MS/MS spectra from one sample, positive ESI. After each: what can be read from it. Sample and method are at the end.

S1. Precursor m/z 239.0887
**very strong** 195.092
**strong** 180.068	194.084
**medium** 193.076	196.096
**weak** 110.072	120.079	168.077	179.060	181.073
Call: Reads as calcium adduct ion (CaC6H19N2O5+). Confidence 0.52. Retention 759 s.

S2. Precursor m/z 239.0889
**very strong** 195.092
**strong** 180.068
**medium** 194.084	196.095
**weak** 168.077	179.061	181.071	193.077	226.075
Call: Reads as calcium adduct ion (CaC6H19N2O5+). Confidence 0.52. Retention 765 s.

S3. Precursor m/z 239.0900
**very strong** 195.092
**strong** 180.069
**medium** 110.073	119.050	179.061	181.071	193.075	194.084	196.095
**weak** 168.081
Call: Reads as calcium adduct ion (CaC6H19N2O5+). Confidence 0.52. Retention 776 s.

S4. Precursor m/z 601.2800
**very strong** 292.130
**strong** 136.075 [C8H10NO+]	293.117
**medium** 101.071 [C4H9N2O+]	129.103 [C6H13N2O+]	181.096 [C9H13N2O2+]	240.100	247.106	257.122	310.143
Call: Tentatively Metkephamid, CSCCC(C(N)=O)N(C)C(=O)C(Cc1ccccc1)NC(=O)CNC(=O)C(C)NC(=O)C(N)Cc1ccc(O)cc1 or a related isomer (C29H40N6O6S, [M+H]+). Confidence 0.58. Retention 862 s.
Candidates for C29H40N6O6S [M+H]+, with the chance of each: 58% Metkephamid, CSCCC(C(N)=O)N(C)C(=O)C(Cc1ccccc1)NC(=O)CNC(=O)C(C)NC(=O)C(N)Cc1ccc(O)cc1; 42% none of these

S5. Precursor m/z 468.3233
**very strong** 184.073 [C5H15NO4P+]
**medium** 104.106 [C5H14NO+]	186.074
**weak** 100.079	125.000 [C2H6O4P+]	167.984	185.076	209.094	219.177 [C12H27OS+]	259.165
Call: Tentative composition C23H51NO4PS+. Confidence 0.74. Retention 1704 s.
Candidates, with the chance of each: 17% CCCCCCCCCCCCCCCCSCCOP(=O)([O-])OCC[N+](C)(C)C as [M+H]+; 6% CCCCCCCCCCCCCCCSCCCOP(=O)(O)OCC[N+](C)(C)C as [M+H]+; 77% none of these

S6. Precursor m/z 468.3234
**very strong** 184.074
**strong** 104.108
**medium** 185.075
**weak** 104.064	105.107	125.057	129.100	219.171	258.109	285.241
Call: Tentative composition C23H51NO4PS+. Retention 1718 s.

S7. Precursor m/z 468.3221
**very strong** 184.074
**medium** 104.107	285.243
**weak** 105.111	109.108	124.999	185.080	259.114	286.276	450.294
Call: Tentative composition C23H51NO4PS+. Retention 1733 s.

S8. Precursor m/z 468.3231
**very strong** 184.074
**medium** 104.107 [C5H14NO+]	185.077
**weak** 95.860	128.069	199.033	252.967	327.133	397.315	450.298
Call: Tentative composition C23H51NO4PS+. A better scan would help confirm this. Confidence 0.71. Retention 1737 s.
Candidates, with the chance of each: 11% CCCCCCCCCCCCCCCCSCCOP(=O)([O-])OCC[N+](C)(C)C as [M+H]+; 3% CCCCCCCCCCCCCCCSCCCOP(=O)(O)OCC[N+](C)(C)C as [M+H]+; 86% none of these

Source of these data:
Source: Homo sapiens
MS platform: maXis
Sample metadata: clinical group: cystic fibrosis; material: sputum; method: maXis instrument, HPLC
Project: CF sputum HPLC CF v non-CF maxis
MassIVE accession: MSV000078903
